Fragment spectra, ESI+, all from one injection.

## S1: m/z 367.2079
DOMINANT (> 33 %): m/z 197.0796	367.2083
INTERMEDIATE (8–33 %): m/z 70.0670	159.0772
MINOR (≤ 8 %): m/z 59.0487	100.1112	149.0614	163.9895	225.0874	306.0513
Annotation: Small ions: 100.1112 C6H14N+, 59.0487 C3H7O+.

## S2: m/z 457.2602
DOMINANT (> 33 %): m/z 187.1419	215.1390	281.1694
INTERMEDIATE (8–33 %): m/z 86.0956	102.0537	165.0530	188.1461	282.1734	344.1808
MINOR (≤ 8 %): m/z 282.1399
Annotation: Small ions: 102.0537 C4H8NO2+, 86.0956 C5H12N+.

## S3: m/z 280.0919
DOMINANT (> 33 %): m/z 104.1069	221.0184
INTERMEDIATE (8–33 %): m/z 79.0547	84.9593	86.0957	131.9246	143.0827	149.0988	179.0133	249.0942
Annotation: [M+Na]+ of C8H20NO6P; best candidate, uncertain: Glycero-3-phosphocholine, C[N+](C)(C)CCOP(=O)([O-])OCC(O)CO. Class: Glycerophospholipids. (p = 0.62).
Peak formulas, by exact mass: 79.0547: C6H7+ | 86.0957: C5H12N+ | 104.1069: C5H14NO+ | 221.0184: C5H11NaO6P+
Candidates for C8H20NO6P [M+Na]+, with the chance of each: Glycero-3-phosphocholine, C[N+](C)(C)CCOP(=O)([O-])OCC(O)CO, p=62% | beta-glycerylphosphocholine, C[N+](C)(C)CCOP(=O)([O-])OC(CO)CO, p=9% | other, p=29%

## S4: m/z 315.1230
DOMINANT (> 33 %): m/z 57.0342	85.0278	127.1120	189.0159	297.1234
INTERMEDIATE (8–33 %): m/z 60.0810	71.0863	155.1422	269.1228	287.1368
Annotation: Small ions: 85.0278 C4H5O2+, 71.0863 C5H11+, 60.0810 C3H10N+, 57.0342 C3H5O+.

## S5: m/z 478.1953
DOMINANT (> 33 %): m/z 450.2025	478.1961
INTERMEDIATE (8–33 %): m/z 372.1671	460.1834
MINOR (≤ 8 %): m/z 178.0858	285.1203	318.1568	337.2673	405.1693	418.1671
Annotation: Losses from the precursor: H2O to 460.1834, CO to 450.2025. Formula candidates: C26H28N3O6+ 0.25; C23H29FN3O7+ 0.11.

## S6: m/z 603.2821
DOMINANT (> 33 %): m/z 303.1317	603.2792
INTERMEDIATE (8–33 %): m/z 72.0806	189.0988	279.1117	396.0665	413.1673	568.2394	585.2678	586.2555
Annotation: Losses from the precursor: NH3 to 586.2555. Small ions: 72.0806 C4H10N+. Formula candidates: C33H39N4O7+ 0.23.

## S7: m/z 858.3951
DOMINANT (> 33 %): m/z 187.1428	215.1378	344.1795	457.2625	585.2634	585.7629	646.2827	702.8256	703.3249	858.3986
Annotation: Unknown.

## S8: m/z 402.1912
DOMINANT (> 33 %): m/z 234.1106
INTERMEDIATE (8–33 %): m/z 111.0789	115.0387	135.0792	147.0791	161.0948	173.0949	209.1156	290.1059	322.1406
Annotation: Tentative composition C22H28NO6+. (p = 0.54).
Peak formulas, by exact mass: 111.0789: C7H11O+ | 115.0387: C5H7O3+ | 135.0792: C9H11O+ | 147.0791: C10H11O+ | 161.0948: C11H13O+ | 173.0949: C12H13O+ | 209.1156: C12H17O3+ | 234.1106: C13H16NO3+

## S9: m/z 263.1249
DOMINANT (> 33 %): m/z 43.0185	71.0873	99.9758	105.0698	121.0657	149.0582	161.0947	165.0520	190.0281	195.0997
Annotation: Small ions: 121.0657 C8H9O+, 105.0698 C8H9+, 43.0185 C2H3O+.

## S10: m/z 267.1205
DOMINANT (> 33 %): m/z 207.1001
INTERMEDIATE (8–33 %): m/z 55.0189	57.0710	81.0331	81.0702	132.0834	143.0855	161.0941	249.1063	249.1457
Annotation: Tentative composition C14H19O5+. (p = 0.54).
Peak formulas, by exact mass: 55.0189: C3H3O+ | 57.0710: C4H9+ | 81.0331: C5H5O+ | 81.0702: C6H9+ | 143.0855: C11H11+ | 207.1001: C12H15O3+
Candidates for C14H20O6 [M+H-H2O]+, with the chance of each: Cc1c(CCCC(C)O)oc(CCC(=O)O)c1C(=O)O, p=10% | other, p=90%

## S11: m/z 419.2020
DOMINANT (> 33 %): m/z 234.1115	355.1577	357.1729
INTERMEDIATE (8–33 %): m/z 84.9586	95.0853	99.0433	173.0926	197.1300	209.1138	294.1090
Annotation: Small ions: 95.0853 C7H11+.

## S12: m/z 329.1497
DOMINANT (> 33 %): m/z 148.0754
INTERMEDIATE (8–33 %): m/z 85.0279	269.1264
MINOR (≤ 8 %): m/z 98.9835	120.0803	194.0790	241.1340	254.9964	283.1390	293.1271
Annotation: Tentative composition C18H21N2O4+. (p = 0.69).
Peak formulas, by exact mass: 85.0279: C4H5O2+ | 120.0803: C8H10N+ | 148.0754: C9H10NO+ | 241.1340: C15H17N2O+ | 269.1264: C16H17N2O2+ | 293.1271: C18H17N2O2+

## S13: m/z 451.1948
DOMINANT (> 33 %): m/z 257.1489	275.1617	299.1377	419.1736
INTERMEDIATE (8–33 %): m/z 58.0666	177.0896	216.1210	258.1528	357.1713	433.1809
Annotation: Losses from the precursor: C6H8O6 to 275.1617.

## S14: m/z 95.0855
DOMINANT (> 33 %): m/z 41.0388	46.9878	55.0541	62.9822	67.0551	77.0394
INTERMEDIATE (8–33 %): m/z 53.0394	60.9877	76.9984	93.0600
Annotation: The ion is C7H11+.

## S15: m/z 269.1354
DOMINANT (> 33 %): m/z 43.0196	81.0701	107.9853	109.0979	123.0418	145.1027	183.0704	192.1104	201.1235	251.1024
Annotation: Small ions: 81.0701 C6H9+.

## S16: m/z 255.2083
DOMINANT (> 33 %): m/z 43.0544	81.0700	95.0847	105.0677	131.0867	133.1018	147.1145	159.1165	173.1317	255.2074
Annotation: Small ions: 159.1165 C12H15+, 133.1018 C10H13+, 81.0700 C6H9+, 43.0544 C3H7+. Formula candidates: C19H27+ 0.21.

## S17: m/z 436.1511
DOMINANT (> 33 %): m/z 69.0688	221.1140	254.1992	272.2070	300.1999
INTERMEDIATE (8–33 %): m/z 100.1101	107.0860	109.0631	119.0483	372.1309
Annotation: Small ions: 107.0860 C8H11+, 69.0688 C5H9+.

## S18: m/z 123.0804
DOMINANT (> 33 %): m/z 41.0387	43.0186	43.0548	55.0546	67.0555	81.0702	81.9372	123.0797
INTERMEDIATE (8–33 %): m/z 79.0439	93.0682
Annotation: Likely formula C8H10O ([M+H]+, ion C8H11O+). (p = 0.76).
Peak formulas, by exact mass: 41.0387: C3H5+ | 43.0186: C2H3O+ | 43.0548: C3H7+ | 55.0546: C4H7+ | 81.0702: C6H9+ | 123.0797: C8H11O+ precursor

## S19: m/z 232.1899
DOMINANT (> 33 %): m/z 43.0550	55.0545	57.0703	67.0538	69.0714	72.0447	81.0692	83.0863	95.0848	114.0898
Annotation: Tentative composition C12H26NO3+. (p = 0.85).
Peak formulas, by exact mass: 43.0550: C3H7+ | 55.0545: C4H7+ | 57.0703: C4H9+ | 67.0538: C5H7+ | 72.0447: C3H6NO+ | 81.0692: C6H9+ | 83.0863: C6H11+ | 95.0848: C7H11+ | 114.0898: C6H12NO+

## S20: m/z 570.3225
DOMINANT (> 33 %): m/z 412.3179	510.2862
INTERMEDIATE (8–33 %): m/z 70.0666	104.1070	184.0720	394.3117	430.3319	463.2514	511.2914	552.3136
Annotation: Tentative composition C29H48NO10+. This spectrum alone may not be enough to confirm it.

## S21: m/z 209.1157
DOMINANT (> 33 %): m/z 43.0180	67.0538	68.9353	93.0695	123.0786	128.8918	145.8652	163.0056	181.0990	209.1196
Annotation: The ion is C12H17O3+. This scan alone may not settle the call. Much of the strong signal is not assigned to this ion.

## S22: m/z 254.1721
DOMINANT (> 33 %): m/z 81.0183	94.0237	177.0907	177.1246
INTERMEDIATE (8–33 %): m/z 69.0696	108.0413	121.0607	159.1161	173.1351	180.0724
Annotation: Tentative composition C12H25NNaO3+. This ion alone may not settle the call. Much of the strong signal is not assigned to this ion.

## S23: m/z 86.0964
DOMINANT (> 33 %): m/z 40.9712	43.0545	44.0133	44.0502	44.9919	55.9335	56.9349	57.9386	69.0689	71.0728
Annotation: Tentative composition C5H12N+.

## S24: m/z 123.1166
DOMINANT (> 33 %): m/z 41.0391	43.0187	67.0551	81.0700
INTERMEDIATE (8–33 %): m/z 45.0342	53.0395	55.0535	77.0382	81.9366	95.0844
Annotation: Tentative composition C9H15+. (p = 0.88).
Peak formulas, by exact mass: 41.0391: C3H5+ | 53.0395: C4H5+ | 55.0535: C4H7+ | 67.0551: C5H7+ | 81.0700: C6H9+ | 95.0844: C7H11+

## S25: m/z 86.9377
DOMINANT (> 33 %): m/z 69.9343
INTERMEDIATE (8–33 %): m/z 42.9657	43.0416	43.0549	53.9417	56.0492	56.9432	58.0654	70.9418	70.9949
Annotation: Unknown.

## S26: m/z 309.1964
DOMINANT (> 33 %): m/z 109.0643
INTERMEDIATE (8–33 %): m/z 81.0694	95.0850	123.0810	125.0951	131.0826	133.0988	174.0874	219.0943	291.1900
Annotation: Small ions: 123.0810 C8H11O+, 95.0850 C7H11+, 81.0694 C6H9+.

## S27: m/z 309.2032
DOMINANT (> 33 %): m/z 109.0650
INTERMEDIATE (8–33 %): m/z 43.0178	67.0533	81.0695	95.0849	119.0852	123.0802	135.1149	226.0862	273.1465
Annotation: Small ions: 119.0852 C9H11+, 95.0849 C7H11+, 81.0695 C6H9+, 43.0178 C2H3O+. Formula candidates: C18H29O4+ 0.09.

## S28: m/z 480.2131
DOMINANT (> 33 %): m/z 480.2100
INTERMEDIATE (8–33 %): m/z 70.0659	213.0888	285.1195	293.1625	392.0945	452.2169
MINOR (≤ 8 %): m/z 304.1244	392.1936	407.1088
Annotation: Losses from the precursor: CO to 452.2169. Small ions: 70.0659 C4H8N+.

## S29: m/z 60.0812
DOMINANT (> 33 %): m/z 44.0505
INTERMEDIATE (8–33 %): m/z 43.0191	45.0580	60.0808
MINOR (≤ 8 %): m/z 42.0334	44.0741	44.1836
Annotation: Tentative composition C3H10N+. Possibly formed in the source. (p = 0.87).
Peak formulas, by exact mass: 44.0505: C2H6N+ | 60.0808: C3H10N+ precursor

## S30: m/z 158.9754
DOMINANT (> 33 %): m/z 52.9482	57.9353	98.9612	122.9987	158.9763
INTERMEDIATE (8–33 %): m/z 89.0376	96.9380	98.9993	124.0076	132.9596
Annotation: Losses from the precursor: HCl to 122.9987.

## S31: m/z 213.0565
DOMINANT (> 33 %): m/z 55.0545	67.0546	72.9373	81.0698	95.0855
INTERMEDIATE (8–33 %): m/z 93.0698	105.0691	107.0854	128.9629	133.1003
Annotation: Losses from the precursor: SO3 to 133.1003. Small ions: 107.0854 C8H11+, 95.0855 C7H11+, 93.0698 C7H9+, 81.0698 C6H9+, 67.0546 C5H7+, 55.0545 C4H7+. Formula candidates: C10H13O3S+ 0.36.

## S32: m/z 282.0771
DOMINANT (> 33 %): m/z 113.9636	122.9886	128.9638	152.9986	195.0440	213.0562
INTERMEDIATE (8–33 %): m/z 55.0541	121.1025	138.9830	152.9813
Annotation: Small ions: 55.0541 C4H7+.

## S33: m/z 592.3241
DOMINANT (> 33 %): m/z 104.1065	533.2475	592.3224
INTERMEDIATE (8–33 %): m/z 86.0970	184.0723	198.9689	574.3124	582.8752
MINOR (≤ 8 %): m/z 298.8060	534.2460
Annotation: Likely formula C28H50NO10P ([M+H]+, ion C28H51NO10P+). (p = 0.82).
Peak formulas, by exact mass: 86.0970: C5H12N+ | 104.1065: C5H14NO+ | 184.0723: C5H15NO4P+ | 533.2475: C25H42O10P+ | 534.2460: C24H41NO10P+ | 574.3124: C28H49NO9P+ | 592.3224: C28H51NO10P+ precursor
Candidates for C28H50NO10P [M+H]+, with the chance of each: 2-(prostaglandin E2)-glycero-3-phosphocholine, CCCCCC(O)C=CC1C(O)CC(=O)C1CC=CCCCC(=O)OC(CO)COP(=O)([O-])OCC[N+](C)(C)C, p=30% | 2-(prostaglandin H2)-glycero-3-phosphocholine, CCCCCC(O)C=CC1C2CC(OO2)C1CC=CCCCC(=O)OC(CO)COP(=O)([O-])OCC[N+](C)(C)C, p=30% | other, p=40%

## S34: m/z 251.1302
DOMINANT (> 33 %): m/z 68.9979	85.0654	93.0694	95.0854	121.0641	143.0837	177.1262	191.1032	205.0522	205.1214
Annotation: Small ions: 95.0854 C7H11+, 93.0694 C7H9+, 85.0654 C5H9O+. Formula candidates: C11H23O4S+ 0.27.

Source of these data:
Species: Homo sapiens
Mass spectrometer: 6545 Q-TOF LC/MS
Dataset: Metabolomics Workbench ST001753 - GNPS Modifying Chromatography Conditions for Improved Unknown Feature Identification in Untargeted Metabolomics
Tags: GNPS
Accession: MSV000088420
